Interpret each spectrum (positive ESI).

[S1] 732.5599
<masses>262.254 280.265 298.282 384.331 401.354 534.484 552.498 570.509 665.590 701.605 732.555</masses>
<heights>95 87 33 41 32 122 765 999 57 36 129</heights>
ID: Tentatively the lipid HexCer 34:1;O4 (C40H77NO10, [M+H]+). Estimated probability 0.53. Retention time: 620 s.
Fragment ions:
- 262.254 C18H32N+
- 280.265 C18H34NO+
- 534.484 C34H64NO3+
- 552.498 C34H66NO4+
- 570.509 C34H68NO5+
- 732.555 precursor

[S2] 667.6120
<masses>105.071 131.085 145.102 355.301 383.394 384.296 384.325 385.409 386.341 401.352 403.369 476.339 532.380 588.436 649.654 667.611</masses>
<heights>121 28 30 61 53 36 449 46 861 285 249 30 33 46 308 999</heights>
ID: Best ion formula, uncertain: C44H79N2O2+. A better scan would help confirm this. Estimated probability 0.73. Retention time: 627 s.
Chance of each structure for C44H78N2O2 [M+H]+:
- 0.07 CCCCCCCCC=CCCCCCCCC(=O)NCc1cccc(CNC(=O)CCCCCCCCCCCCCCCCC)c1 (in silico)
- 0.04 CCCCCCCCC=CCCCCCCCC(=O)NCc1ccc(CNC(=O)CCCCCCCCCCCCCCCCC)cc1 (in silico)
- 0.89 not listed
Fragment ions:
- 105.071 C8H9+
- 355.301 C25H39O+
- 384.325 C26H42NO+
- 385.409 C25H53O2+
- 386.341 C26H44NO+
- 401.352 C26H45N2O+
- 403.369 C26H47N2O+
- 667.611 precursor

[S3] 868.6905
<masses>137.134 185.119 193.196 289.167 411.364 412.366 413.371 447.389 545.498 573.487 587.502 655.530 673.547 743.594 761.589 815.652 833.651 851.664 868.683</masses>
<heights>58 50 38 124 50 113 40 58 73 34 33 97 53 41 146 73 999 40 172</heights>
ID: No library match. Formula: undetermined. Mass differences fit H2O + NH3 to 833.651. Low-mass fragments fit 137.134 C10H17+. Retention time: 623 s.

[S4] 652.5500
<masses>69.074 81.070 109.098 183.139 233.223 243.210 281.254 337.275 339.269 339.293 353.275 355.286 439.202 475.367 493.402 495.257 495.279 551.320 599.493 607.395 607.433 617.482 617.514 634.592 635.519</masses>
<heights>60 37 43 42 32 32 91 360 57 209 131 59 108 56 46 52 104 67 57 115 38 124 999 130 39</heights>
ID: Best ion formula, uncertain: C39H74NO6+. Class: Glycerolipids. Estimated probability 0.89. Retention time: 626 s.
Fragment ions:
- 183.139 C11H19O2+
- 337.275 C21H37O3+
- 339.269 C24H35O+
- 355.286 C21H39O4+
- 617.514 C39H69O5+ loss of H2O + NH3

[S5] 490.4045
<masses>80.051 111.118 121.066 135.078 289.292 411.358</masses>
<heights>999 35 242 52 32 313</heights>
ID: Best ion formula, uncertain: C34H52NO+. Estimated probability 0.77. Retention time: 621 s.
Fragment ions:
- 80.051 C5H6N+
- 121.066 C8H9O+

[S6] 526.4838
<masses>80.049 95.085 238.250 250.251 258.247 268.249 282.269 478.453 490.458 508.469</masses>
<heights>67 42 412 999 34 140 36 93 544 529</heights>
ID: Best ion formula, uncertain: C32H64NO4+. This ion alone may not settle the call. Retention time: 626 s.

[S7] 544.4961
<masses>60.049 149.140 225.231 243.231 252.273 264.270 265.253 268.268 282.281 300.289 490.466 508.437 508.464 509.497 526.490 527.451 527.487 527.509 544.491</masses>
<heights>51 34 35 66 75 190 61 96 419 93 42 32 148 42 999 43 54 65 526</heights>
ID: Best ion formula, uncertain: C32H66NO5+. This ion alone may not settle the call. Retention time: 624 s.

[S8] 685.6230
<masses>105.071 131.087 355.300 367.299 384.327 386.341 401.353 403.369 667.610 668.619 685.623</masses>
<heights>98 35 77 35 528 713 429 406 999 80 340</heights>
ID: Likely formula C44H80N2O3 ([M+H]+, ion C44H81N2O3+). Class: Fatty Acyls. Estimated probability 0.88. Retention time: 627 s.
Chance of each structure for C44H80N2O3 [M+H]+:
- 0.16 CCCCCCCCCCCCCCCCCC(=O)NCc1cccc(CNC(=O)CCCCCCCCCCC(O)CCCCCC)c1
- 0.03 CCCCCCCCCCCCCCCCCC(=O)NCc1cccc(CNC(=O)CCCCCCCCCCCCCCCCCO)c1 (in silico)
- 0.81 not listed
Fragment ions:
- 105.071 C8H9+
- 355.300 C25H39O+
- 384.327 C26H42NO+
- 386.341 C26H44NO+
- 401.353 C26H45N2O+
- 403.369 C26H47N2O+
- 667.610 C44H79N2O2+ loss of H2O
- 685.623 precursor

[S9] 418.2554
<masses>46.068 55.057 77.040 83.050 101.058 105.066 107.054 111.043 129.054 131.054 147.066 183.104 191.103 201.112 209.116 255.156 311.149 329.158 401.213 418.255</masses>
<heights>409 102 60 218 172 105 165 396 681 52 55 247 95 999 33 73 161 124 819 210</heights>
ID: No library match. Ranked ion formulas (unconfirmed): C19H36N3O7+, score 0.09. Retention time: 620 s.

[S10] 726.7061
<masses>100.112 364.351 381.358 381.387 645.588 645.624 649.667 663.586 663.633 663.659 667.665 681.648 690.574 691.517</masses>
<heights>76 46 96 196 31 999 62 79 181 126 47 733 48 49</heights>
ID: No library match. Ranked ion formulas (unconfirmed): C49H92NO2+, score 0.16. Mass differences fit C2H7N to 681.648. Low-mass fragments fit 100.112 C6H14N+. Retention time: 626 s.

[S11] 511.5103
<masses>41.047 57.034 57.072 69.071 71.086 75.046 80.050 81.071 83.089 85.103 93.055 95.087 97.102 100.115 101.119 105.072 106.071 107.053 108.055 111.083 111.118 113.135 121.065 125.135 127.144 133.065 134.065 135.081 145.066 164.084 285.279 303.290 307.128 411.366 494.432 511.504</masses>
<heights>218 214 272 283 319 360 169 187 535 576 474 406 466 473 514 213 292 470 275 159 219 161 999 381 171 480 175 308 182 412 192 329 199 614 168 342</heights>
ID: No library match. Formula: undetermined. Low-mass fragments fit 111.118 C8H15+, 97.102 C7H13+, 95.087 C7H11+, 85.103 C6H13+, 81.071 C6H9+, 80.050 C5H6N+, 71.086 C5H11+, 69.071 C5H9+, 57.034 C3H5O+. Retention time: 623 s.

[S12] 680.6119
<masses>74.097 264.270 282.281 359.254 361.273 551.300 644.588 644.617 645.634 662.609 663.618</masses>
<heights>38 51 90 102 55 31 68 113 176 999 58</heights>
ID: Likely inorganic or metal-containing ion. Estimated probability 0.80. Retention time: 626 s.

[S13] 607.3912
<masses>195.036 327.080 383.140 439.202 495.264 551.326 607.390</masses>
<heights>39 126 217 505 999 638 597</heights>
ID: Likely formula C38H55O4P ([M+H]+, ion C38H56O4P+). Class: Organic phosphoric acids and derivatives. Estimated probability 0.87. Retention time: 623 s.
Chance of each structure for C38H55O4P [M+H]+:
- 0.16 CC(C)(C)c1ccc(OP(=O)(Oc2ccc(C(C)(C)C)cc2C(C)(C)C)Oc2ccc(C(C)(C)C)cc2C(C)(C)C)cc1 (in silico)
- 0.04 (2-tert-butylphenyl) bis(2,4-ditert-butylphenyl) phosphate, CC(C)(C)c1ccc(OP(=O)(Oc2ccccc2C(C)(C)C)Oc2ccc(C(C)(C)C)cc2C(C)(C)C)c(C(C)(C)C)c1
- 0.80 not listed
Fragment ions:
- 383.140 C22H24O4P+
- 439.202 C26H32O4P+
- 495.264 C30H40O4P+
- 551.326 C34H48O4P+ loss of C4H8
- 607.390 precursor

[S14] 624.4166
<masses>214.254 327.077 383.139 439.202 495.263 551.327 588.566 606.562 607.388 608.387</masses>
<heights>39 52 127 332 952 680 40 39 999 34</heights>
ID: Best ion formula, uncertain: C38H59NO4P+. Estimated probability 0.64. Retention time: 622 s.
Chance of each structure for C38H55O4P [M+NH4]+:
- 0.15 CC(C)(C)c1ccc(OP(=O)(Oc2ccc(C(C)(C)C)cc2C(C)(C)C)Oc2ccc(C(C)(C)C)cc2C(C)(C)C)cc1 (in silico)
- 0.85 not listed
Fragment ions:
- 327.077 C18H16O4P+
- 383.139 C22H24O4P+
- 439.202 C26H32O4P+
- 495.263 C30H40O4P+
- 551.327 C34H48O4P+ loss of C4H11N
- 607.388 C38H56O4P+ loss of NH3

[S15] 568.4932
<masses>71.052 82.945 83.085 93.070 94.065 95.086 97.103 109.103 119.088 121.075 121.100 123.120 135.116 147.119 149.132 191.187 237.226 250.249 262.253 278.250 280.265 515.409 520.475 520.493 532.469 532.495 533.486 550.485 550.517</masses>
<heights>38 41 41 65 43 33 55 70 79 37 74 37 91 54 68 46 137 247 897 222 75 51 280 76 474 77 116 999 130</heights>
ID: Tentatively the lipid Cer 34:2;O4 (C34H65NO5, [M+H]+). Estimated probability 0.92. Retention time: 626 s.
Fragment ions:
- 83.085 C6H11+
- 93.070 C7H9+
- 94.065 C6H8N+
- 97.103 C7H13+
- 135.116 C10H15+
- 149.132 C11H17+
- 262.253 C18H32N+
- 278.250 C18H32NO+
- 280.265 C18H34NO+
- 520.475 C33H62NO3+ loss of CH4O2
- 532.469 C34H62NO3+ loss of 2 H2O
- 550.485 C34H64NO4+ loss of H2O

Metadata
Source given for the study: unidentified soil organisms
Instrument: TripleTOF 5600
Run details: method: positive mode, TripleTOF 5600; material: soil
Project: Nitrogen deposition soil samples
Tags: untargeted soil metabolomics
Repository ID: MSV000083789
